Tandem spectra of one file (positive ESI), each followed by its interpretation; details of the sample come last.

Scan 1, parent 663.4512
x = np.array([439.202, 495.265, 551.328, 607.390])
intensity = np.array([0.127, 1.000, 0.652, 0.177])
ion = ["C26H32O4P+", "C30H40O4P+", "C34H48O4P+", "C38H56O4P+"]
Assignment: [M+H]+ of C42H63O4P, probably Tris(2,4-di-tert-butylphenyl)phosphate, CC(C)(C)c1ccc(OP(=O)(Oc2ccc(C(C)(C)C)cc2C(C)(C)C)Oc2ccc(C(C)(C)C)cc2C(C)(C)C)c(C(C)(C)C)c1. Class: Organic phosphoric acids and derivatives. Estimated probability 0.80. tR 78.0 min.
Candidates for C42H63O4P [M+H]+, with the chance of each: Tris(2,4-di-tert-butylphenyl)phosphate, CC(C)(C)c1ccc(OP(=O)(Oc2ccc(C(C)(C)C)cc2C(C)(C)C)Oc2ccc(C(C)(C)C)cc2C(C)(C)C)c(C(C)(C)C)c1: 0.80 | tris(3,5-ditert-butylphenyl) phosphate, CC(C)(C)c1cc(OP(=O)(Oc2cc(C(C)(C)C)cc(C(C)(C)C)c2)Oc2cc(C(C)(C)C)cc(C(C)(C)C)c2)cc(C(C)(C)C)c1: 0.04 | other: 0.16

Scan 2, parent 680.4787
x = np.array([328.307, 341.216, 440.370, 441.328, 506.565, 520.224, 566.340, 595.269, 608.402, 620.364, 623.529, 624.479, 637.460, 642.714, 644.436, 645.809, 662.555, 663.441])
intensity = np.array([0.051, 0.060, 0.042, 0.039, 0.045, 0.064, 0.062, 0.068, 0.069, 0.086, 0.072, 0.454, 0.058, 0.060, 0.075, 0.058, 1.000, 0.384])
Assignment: Tentative composition C42H67NO4P+. Another ion of the same compound would help confirm this. Much of the strong signal is not assigned to this ion. tR 77.5 min.

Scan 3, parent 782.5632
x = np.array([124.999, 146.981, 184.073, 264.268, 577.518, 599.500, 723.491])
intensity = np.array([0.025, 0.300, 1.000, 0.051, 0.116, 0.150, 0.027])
ion = ["", "C2H5NaO4P+", "", "C18H34N+", "", "", ""]
Assignment: Tentative composition C42H82NNaO8P+. Class: Glycerophospholipids. Estimated probability 0.64. tR 78.3 min.

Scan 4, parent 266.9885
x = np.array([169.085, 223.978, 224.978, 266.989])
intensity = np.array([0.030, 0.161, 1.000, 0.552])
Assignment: Likely inorganic or metal-containing ion. Estimated probability 0.80. tR 77.7 min.

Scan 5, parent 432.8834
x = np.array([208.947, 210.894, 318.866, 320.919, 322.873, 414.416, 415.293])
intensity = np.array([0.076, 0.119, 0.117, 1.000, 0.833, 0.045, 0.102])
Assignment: Likely inorganic or metal-containing ion. Estimated probability 0.80. tR 77.9 min.

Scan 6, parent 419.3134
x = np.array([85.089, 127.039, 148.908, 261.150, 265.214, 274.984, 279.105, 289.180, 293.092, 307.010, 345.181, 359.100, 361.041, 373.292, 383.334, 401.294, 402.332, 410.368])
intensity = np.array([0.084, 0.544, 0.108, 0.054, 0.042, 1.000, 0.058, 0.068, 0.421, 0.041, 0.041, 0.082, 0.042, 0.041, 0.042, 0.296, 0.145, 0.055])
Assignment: Tentative composition C26H43O4+. Much of the strong signal is not assigned to this ion. tR 78.5 min.

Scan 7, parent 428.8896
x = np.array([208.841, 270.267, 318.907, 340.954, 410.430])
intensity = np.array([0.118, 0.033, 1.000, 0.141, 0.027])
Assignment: The ion is C9H16Cl6O4P+. This scan alone may not settle the call. Much of the strong signal is not assigned to this ion. tR 78.0 min.

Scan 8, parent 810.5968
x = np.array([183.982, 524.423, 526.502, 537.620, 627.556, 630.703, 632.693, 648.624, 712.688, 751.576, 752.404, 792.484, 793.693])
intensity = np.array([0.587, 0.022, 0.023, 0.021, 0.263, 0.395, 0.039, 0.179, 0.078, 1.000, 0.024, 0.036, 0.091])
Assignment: Tentative composition C46H85NO8P+. Much of the strong signal is not assigned to this ion. tR 77.4 min.

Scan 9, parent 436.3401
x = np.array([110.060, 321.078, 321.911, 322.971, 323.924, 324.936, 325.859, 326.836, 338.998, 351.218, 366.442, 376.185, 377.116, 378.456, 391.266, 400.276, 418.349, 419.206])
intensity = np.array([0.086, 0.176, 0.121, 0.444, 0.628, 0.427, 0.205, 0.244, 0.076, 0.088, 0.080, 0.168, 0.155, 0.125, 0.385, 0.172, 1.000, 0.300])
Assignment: Tentative composition C26H46NO4+. Much of the strong signal is not assigned to this ion. tR 78.2 min.

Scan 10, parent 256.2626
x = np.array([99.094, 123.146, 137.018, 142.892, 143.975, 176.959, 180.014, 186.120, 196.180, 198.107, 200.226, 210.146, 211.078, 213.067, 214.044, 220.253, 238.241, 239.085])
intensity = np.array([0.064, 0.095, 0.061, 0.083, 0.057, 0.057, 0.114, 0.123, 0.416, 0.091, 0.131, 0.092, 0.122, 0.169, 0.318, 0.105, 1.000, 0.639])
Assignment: Tentative composition C16H34NO+. Much of the strong signal is not assigned to this ion. tR 77.5 min.

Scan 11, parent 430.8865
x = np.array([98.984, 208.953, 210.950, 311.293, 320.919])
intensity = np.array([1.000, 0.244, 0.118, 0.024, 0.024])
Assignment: Likely inorganic or metal-containing ion. Estimated probability 0.80. tR 77.7 min.

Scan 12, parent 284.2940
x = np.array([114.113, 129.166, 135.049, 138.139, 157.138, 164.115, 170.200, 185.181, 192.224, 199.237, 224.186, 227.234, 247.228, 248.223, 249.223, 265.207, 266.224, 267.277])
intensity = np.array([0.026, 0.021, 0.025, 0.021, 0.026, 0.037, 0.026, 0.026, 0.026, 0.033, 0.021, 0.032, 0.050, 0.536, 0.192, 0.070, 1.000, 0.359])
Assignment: Tentative composition C18H38NO+. Much of the strong signal is not assigned to this ion. tR 77.4 min.

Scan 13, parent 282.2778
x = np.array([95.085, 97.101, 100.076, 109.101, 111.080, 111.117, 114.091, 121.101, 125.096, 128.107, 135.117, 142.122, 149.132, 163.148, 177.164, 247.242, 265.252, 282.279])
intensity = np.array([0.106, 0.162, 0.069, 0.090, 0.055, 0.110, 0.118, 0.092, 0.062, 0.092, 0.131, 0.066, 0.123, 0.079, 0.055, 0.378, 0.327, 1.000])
ion = ["C7H11+", "C7H13+", "C5H10NO+", "C8H13+", "C7H11O+", "C8H15+", "C6H12NO+", "C9H13+", "C8H13O+", "C7H14NO+", "C10H15+", "C8H16NO+", "C11H17+", "", "", "C18H31+", "C18H33O+", "precursor"]
Assignment: Tentatively the lipid FA 18:1 amide (C18H35NO, [M+H]+). Estimated probability 0.53. tR 78.4 min.

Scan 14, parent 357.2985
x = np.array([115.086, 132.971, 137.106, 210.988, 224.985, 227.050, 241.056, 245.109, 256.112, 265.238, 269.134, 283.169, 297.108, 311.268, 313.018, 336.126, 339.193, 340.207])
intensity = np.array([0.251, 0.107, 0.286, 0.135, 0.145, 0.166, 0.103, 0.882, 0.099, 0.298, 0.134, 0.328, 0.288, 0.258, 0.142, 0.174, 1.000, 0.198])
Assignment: The ion is C21H41O4+. This scan alone may not settle the call. Much of the strong signal is not assigned to this ion. tR 77.7 min.

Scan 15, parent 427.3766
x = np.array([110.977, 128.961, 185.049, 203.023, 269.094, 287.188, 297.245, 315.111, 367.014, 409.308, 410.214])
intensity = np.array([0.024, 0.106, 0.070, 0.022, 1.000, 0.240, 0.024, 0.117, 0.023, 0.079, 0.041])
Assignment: The ion is C26H51O4+. This scan alone may not settle the call. Much of the strong signal is not assigned to this ion. tR 77.8 min.

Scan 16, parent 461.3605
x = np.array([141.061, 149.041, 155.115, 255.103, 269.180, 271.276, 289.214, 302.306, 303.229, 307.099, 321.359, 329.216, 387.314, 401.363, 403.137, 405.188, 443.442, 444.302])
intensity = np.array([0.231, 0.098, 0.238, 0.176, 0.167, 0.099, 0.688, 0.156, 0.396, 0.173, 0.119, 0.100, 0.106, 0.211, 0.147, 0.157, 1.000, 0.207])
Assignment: Tentative composition C29H49O4+. Much of the strong signal is not assigned to this ion. tR 77.7 min.

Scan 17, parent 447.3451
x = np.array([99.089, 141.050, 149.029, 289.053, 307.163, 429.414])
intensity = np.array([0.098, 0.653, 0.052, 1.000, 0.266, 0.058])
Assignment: Tentative composition C28H47O4+. This scan alone may not settle the call. Much of the strong signal is not assigned to this ion. tR 77.6 min.

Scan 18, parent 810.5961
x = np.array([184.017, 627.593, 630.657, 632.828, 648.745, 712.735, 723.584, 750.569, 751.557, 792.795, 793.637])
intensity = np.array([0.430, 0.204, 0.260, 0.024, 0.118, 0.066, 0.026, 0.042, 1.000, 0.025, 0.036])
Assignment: Tentative composition C46H85NO8P+. tR 78.5 min.

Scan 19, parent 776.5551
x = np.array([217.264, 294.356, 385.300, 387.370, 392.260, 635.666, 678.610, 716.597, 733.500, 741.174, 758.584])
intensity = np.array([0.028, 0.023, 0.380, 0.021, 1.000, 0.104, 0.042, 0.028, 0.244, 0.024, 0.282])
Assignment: Tentative composition C45H79NO7P+. tR 78.2 min.

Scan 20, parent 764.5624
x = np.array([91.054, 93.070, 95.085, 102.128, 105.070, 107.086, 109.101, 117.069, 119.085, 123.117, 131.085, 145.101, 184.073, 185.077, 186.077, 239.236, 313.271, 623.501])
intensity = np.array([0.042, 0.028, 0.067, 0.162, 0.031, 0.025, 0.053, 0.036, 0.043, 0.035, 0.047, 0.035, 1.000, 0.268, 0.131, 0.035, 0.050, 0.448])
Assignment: Low-mass fragments fit 109.101 C8H13+, 102.128 C6H16N+, 95.085 C7H11+. tR 77.4 min.

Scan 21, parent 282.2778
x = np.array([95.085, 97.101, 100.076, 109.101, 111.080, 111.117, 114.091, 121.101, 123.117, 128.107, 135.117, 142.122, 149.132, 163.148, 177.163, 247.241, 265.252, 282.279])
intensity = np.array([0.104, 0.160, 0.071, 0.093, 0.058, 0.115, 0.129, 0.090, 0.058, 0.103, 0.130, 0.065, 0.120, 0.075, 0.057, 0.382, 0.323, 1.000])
ion = ["C7H11+", "C7H13+", "C5H10NO+", "C8H13+", "C7H11O+", "C8H15+", "C6H12NO+", "C9H13+", "C9H15+", "C7H14NO+", "C10H15+", "C8H16NO+", "C11H17+", "", "", "C18H31+", "C18H33O+", "precursor"]
Assignment: Tentatively the lipid FA 18:1 amide (C18H35NO, [M+H]+). Estimated probability 0.50. tR 77.3 min.

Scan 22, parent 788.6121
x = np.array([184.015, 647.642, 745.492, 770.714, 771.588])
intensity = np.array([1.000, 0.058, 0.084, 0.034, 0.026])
ion = ["C7H7NO3P+", "", "", "", ""]
Assignment: Tentative composition C44H87NO8P+. Class: Glycerophospholipids. Estimated probability 0.78. tR 77.3 min.

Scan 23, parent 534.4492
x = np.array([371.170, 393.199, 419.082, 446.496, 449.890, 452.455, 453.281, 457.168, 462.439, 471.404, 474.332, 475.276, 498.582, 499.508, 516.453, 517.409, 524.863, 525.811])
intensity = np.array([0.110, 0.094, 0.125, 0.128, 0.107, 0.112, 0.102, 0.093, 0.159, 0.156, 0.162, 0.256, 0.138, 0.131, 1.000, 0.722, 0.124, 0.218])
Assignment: Tentative composition C33H60NO4+. Much of the strong signal is not assigned to this ion. tR 78.4 min.

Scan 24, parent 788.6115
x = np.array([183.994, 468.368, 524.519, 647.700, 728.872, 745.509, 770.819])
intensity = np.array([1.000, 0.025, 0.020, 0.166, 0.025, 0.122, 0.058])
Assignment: Tentative composition C44H87NO8P+. Estimated probability 0.63. tR 78.4 min.

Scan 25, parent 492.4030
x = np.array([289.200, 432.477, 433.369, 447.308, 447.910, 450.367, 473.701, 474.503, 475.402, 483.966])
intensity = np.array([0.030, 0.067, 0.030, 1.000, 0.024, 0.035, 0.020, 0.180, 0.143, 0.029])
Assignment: Tentative composition C30H54NO4+. This scan alone may not settle the call. Much of the strong signal is not assigned to this ion. tR 77.9 min.

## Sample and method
Source: Mus musculus
Acquired on: LTQ Orbitrap Velos
Study design: Lipidomics of C57BL/6J mouse cortex after infection with wild-type West Nile virus, an E218A mutant, or mock inoculation with PBS. Samples were collected at 1, 2, 4 and 6 days after infection with 5 mice per group.
This injection: method: LC-MS/MS lipidomics, positive mode, C18 150 mm; treatment: wild-type West Nile virus; time: 6 days; material: brain cortex; strain: C57BL/6J; extract: MPLEx chloroform/methanol, lipid phase
Project: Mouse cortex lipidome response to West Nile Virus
